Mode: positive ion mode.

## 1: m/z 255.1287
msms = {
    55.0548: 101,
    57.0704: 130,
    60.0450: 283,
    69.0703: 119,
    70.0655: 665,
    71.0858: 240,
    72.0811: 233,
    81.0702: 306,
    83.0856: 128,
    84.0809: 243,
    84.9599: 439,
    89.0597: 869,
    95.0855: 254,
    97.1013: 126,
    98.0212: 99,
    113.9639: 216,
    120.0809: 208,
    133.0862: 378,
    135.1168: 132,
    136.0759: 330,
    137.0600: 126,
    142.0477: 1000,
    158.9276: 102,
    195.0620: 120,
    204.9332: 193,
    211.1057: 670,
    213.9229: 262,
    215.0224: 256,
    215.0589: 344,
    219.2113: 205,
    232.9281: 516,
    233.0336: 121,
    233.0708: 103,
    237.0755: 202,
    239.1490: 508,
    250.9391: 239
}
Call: By mass alone: 120.0809 C8H10N+, 84.0809 C5H10N+, 72.0811 C4H10N+, 70.0655 C4H8N+, 60.0450 C2H6NO+, 55.0548 C4H7+. No formula scored well. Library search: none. It comes off at 0.6 min.

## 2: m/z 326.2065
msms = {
    70.0655: (882, "C4H8N+"),
    86.0967: (242, "C5H12N+"),
    116.0708: (204, "C5H10NO2+"),
    120.0807: (113, "C8H10N+"),
    183.1488: (364, "C10H19N2O+"),
    206.0700: 96,
    211.1443: (368, "C11H19N2O2+"),
    213.1235: (1000, "C10H17N2O3+"),
    214.1270: 41,
    326.2072: (88, "C16H28N3O4+ precursor")
}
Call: Tentatively Ile-Pro-Pro, CCC(C)C(N)C(=O)N1CCCC1C(=O)N1CCCC1C(=O)O or a related isomer (C16H27N3O4, [M+H]+). Class: Polypeptides. (p = 0.56). It comes off at 0.7 min.
Possible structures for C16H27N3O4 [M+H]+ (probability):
Ile-Pro-Pro, CCC(C)C(N)C(=O)N1CCCC1C(=O)N1CCCC1C(=O)O, p=56%
Leu-Pro-Pro, CC(C)CC(N)C(=O)N1CCCC1C(=O)N1CCCC1C(=O)O, p=13%
none of these, p=31%

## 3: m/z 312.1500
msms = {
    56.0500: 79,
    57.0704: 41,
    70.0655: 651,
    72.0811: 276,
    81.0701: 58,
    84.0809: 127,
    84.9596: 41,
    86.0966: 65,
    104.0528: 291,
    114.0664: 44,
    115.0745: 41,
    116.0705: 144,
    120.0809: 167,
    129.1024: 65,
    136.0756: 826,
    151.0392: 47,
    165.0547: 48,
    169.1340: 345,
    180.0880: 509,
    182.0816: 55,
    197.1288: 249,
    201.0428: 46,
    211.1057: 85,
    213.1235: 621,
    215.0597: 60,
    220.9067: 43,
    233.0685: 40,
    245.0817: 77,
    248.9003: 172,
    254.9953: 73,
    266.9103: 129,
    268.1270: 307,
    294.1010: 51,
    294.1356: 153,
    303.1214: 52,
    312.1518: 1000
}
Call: By mass alone: 169.1340 C9H17N2O+, 120.0809 C8H10N+, 86.0966 C5H12N+, 84.0809 C5H10N+, 81.0701 C6H9+, 72.0811 C4H10N+, 70.0655 C4H8N+, 56.0500 C3H6N+. Candidate ion formulas, none certain: C13H22N5O2S+, score 0.16. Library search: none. It comes off at 0.7 min.

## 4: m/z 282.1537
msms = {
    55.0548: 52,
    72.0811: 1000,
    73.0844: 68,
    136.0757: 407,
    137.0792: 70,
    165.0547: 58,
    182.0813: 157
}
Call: Candidate ion formulas, none certain: C11H24NO7+, score 0.64. If C11H24NO7+: fragments: 182.0813 C9H12NO3+, 165.0547 C9H9O3+, 55.0548 C4H7+. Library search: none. It comes off at 0.8 min.

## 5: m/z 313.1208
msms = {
    56.0500: (229, "C3H6N+"),
    70.0654: (215, "C4H8N+"),
    72.0810: (156, "C4H10N+"),
    104.0528: (583, "C4H10NS+"),
    116.0706: (250, "C5H10NO2+"),
    119.0492: (63, "C8H7O+"),
    136.0757: (1000, "C8H10NO+"),
    150.0584: (67, "C5H12NO2S+"),
    151.0387: (160, "C8H7O3+"),
    169.1333: (49, "C9H17N2O+"),
    171.1490: 137,
    182.0814: (72, "C9H12NO3+"),
    197.1285: (72, "C10H17N2O2+"),
    213.1238: (104, "C10H17N2O3+"),
    248.9000: 86,
    303.1219: 82,
    313.1249: (283, "C14H21N2O4S+ precursor")
}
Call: Tentatively Methionyl-tyrosine, CSCCC(N)C(=O)NC(Cc1ccc(O)cc1)C(=O)O or a related isomer (C14H20N2O4S, [M+H]+). Class: Carboxylic acids and derivatives. (p = 0.51). It comes off at 1.1 min.
Possible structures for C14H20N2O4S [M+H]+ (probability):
Methionyl-tyrosine, CSCCC(N)C(=O)NC(Cc1ccc(O)cc1)C(=O)O, p=19%
Tyr-Met, CSCCC(NC(=O)C(N)Cc1ccc(O)cc1)C(=O)O, p=7%
CSCCC(N)C(=O)Oc1ccc(CC(N)C(=O)O)cc1, p=4%
none of these, p=70%

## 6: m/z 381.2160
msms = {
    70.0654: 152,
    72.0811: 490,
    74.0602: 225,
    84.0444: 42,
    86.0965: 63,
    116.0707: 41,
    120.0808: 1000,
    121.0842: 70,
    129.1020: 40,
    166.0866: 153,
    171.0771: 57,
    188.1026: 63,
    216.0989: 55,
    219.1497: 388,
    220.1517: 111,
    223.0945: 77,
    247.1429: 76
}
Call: By mass alone: 120.0808 C8H10N+, 86.0965 C5H12N+, 74.0602 C3H8NO+, 72.0811 C4H10N+, 70.0654 C4H8N+. No formula scored well. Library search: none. It comes off at 1.4 min.

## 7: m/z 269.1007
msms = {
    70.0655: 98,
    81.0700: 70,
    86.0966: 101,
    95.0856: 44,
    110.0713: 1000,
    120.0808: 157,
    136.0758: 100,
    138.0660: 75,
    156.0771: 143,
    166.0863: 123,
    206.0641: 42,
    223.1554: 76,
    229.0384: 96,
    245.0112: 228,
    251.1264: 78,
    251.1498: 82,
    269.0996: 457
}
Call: By mass alone: 138.0660 C6H8N3O+, 120.0808 C8H10N+, 86.0966 C5H12N+, 81.0700 C6H9+, 70.0655 C4H8N+. No formula scored well. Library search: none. It comes off at 1.5 min.

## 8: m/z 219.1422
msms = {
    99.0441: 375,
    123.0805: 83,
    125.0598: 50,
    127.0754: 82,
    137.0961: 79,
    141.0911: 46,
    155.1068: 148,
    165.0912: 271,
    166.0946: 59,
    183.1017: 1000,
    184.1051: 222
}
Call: C10H20NO4+; most likely C10H16O4 as [M+NH4]+. No structure assigned. The selected precursor is its M+1 isotope peak. (p = 0.92). It comes off at 1.6 min.

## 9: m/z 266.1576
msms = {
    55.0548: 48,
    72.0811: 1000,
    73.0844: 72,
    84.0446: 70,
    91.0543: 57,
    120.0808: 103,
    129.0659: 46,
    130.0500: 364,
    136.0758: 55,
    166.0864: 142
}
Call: Tentatively Valylphenylalanine, CC(C)C(N)C(=O)NC(Cc1ccccc1)C(=O)O or a related isomer (C14H20N2O3, [M+H]+). Class: Carboxylic acids and derivatives. The selected precursor is its M+1 isotope peak. (p = 0.65). It comes off at 1.7 min.

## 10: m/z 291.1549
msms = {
    60.0449: (295, "C2H6NO+"),
    70.0656: (379, "C4H8N+"),
    71.0495: (73, "C4H7O+"),
    72.0811: (136, "C4H10N+"),
    81.0702: (67, "C6H9+"),
    84.0810: (85, "C5H10N+"),
    86.0966: (1000, "C5H12N+"),
    93.0699: (42, "C7H9+"),
    95.0858: (43, "C7H11+"),
    99.0440: (204, "C5H7O2+"),
    107.0855: (87, "C8H11+"),
    109.0648: (131, "C7H9O+"),
    116.0708: (257, "C5H10NO2+"),
    120.0808: (90, "C8H10N+"),
    123.0440: (190, "C7H7O2+"),
    123.0806: 69,
    125.0599: (44, "C7H9O2+"),
    125.0966: 155,
    129.1025: (74, "C6H13N2O+"),
    132.0655: (356, "C5H10NO3+"),
    132.1020: (613, "C6H14NO2+"),
    139.0389: (338, "C7H7O3+"),
    142.0500: (43, "C6H8NO3+"),
    143.1067: (280, "C8H15O2+"),
    147.0442: (82, "C9H7O2+"),
    160.0609: (154, "C6H10NO4+"),
    165.0545: (40, "C9H9O3+"),
    183.1017: (78, "C10H15O3+"),
    237.1121: 70,
    239.1510: 53,
    255.1207: 60
}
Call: C12H23N2O6+; most likely C12H22N2O6 as [M+H]+. No structure assigned. Class: Carboxylic acids and derivatives. (p = 0.72). It comes off at 1.9 min.

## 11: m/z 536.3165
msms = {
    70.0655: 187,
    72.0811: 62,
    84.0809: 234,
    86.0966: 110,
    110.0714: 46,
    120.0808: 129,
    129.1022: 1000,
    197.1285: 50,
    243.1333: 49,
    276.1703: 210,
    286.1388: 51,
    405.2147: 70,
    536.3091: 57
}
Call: By mass alone: 120.0808 C8H10N+, 86.0966 C5H12N+, 84.0809 C5H10N+, 72.0811 C4H10N+, 70.0655 C4H8N+. No formula scored well. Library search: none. It comes off at 1.9 min.

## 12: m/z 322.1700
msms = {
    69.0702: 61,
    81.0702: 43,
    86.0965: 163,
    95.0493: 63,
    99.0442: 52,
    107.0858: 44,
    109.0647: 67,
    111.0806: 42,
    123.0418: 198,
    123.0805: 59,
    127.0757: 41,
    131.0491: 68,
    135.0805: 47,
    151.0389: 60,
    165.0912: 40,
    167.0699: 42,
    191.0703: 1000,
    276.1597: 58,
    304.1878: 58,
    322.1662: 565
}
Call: By mass alone: 86.0965 C5H12N+, 69.0702 C5H9+. No formula scored well. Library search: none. It comes off at 2.6 min.

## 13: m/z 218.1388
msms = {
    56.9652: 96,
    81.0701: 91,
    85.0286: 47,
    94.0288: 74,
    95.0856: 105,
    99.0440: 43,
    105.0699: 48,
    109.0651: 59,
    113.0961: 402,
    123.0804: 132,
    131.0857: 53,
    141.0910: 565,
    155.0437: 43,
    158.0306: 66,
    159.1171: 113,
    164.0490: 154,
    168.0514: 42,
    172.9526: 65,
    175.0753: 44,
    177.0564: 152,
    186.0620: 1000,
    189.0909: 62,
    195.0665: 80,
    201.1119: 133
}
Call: C10H20NO4+; most likely C10H16O4 as [M+NH4]+. No structure assigned. Much of the strong signal is not assigned to this ion. It comes off at 3.0 min.

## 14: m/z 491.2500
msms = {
    59.0496: (800, "C3H7O+"),
    71.0495: (365, "C4H7O+"),
    79.0545: (218, "C6H7+"),
    81.0700: (640, "C6H9+"),
    83.0493: (333, "C5H7O+"),
    93.0700: (554, "C7H9+"),
    95.0493: (483, "C6H7O+"),
    95.0857: (398, "C7H11+"),
    97.0649: (386, "C6H9O+"),
    99.0442: (637, "C5H7O2+"),
    99.0806: (214, "C6H11O+"),
    107.0858: (741, "C8H11+"),
    109.0648: (625, "C7H9O+"),
    109.1013: (369, "C8H13+"),
    111.0805: (421, "C7H11O+"),
    119.0856: (391, "C9H11+"),
    121.1011: 416,
    123.0804: 473,
    125.0598: (374, "C7H9O2+"),
    125.0962: 1000,
    127.0753: (224, "C7H11O2+"),
    133.1013: 415,
    143.1067: (373, "C8H15O2+"),
    149.0961: (489, "C10H13O+"),
    151.0759: (321, "C9H11O2+"),
    151.1116: (392, "C10H15O+"),
    153.0907: (222, "C9H13O2+"),
    159.1170: (219, "C12H15+"),
    165.0909: (371, "C10H13O2+"),
    167.1070: (217, "C10H15O2+"),
    177.0913: (218, "C11H13O2+"),
    191.1057: 464,
    213.1124: 541,
    227.1283: 620,
    294.0861: (885, "C13H14N2O6+•"),
    335.1828: (903, "C14H27N2O7+")
}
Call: Best ion formula, uncertain: C24H35N4O7+. This spectrum alone may not be enough to confirm it. (p = 0.65). It comes off at 3.7 min.

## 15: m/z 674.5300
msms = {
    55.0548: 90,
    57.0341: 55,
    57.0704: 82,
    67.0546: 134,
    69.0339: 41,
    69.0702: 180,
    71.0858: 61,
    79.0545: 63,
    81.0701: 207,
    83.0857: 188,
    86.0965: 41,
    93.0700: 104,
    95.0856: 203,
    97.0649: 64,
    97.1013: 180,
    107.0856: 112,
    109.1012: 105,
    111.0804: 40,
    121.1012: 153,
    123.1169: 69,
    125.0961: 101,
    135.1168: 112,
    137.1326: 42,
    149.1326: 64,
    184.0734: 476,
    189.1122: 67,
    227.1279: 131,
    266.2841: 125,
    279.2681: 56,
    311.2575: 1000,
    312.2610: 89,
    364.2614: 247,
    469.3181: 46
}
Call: By mass alone: 149.1326 C11H17+, 135.1168 C10H15+, 123.1169 C9H15+, 109.1012 C8H13+, 107.0856 C8H11+, 97.1013 C7H13+, 95.0856 C7H11+, 93.0700 C7H9+, 83.0857 C6H11+, 81.0701 C6H9+, 79.0545 C6H7+, 71.0858 C5H11+, 69.0702 C5H9+, 67.0546 C5H7+, 57.0704 C4H9+, 57.0341 C3H5O+, 55.0548 C4H7+. No formula scored well. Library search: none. It comes off at 5.4 min.

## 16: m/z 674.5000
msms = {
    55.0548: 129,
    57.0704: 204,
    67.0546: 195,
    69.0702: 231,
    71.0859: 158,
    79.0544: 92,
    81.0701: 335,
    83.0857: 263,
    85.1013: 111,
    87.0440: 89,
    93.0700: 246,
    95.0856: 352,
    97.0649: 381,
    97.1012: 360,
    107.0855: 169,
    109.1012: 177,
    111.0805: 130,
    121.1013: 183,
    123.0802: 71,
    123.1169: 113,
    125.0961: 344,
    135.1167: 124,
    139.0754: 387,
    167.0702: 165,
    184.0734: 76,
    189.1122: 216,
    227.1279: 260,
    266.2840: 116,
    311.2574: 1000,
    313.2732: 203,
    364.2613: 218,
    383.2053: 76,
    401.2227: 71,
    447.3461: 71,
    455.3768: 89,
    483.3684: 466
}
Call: Candidate ion formulas, none certain: C40H68NO7+, score 0.50. If C40H68NO7+: main product ions: 483.3684 C28H51O6+, 447.3461 C28H47O4+, 383.2053 C20H31O7+, 313.2732 C19H37O3+, 311.2574 C19H35O3+, 266.2840 C18H36N+, 227.1279 C12H19O4+, 189.1122 C9H17O4+, 167.0702 C9H11O3+, 139.0754 C8H11O2+, 135.1167 C10H15+, 123.1169 C9H15+, 111.0805 C7H11O+, 109.1012 C8H13+, 107.0855 C8H11+, 97.1012 C7H13+, 97.0649 C6H9O+, 95.0856 C7H11+, 93.0700 C7H9+, 87.0440 C4H7O2+, 85.1013 C6H13+, 83.0857 C6H11+, 81.0701 C6H9+, 79.0544 C6H7+, 71.0859 C5H11+, 69.0702 C5H9+, 67.0546 C5H7+, 57.0704 C4H9+, 55.0548 C4H7+. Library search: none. It comes off at 5.8 min.

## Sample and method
Organism: Homo sapiens
Instrument: Q Exactive
Clinical group: healthy
Method: C18 positive ESI, Q Exactive
Material: vagina
Extract: ethanol-water (9:1)
Data set: Amerindians UrbanizationGradient
Repository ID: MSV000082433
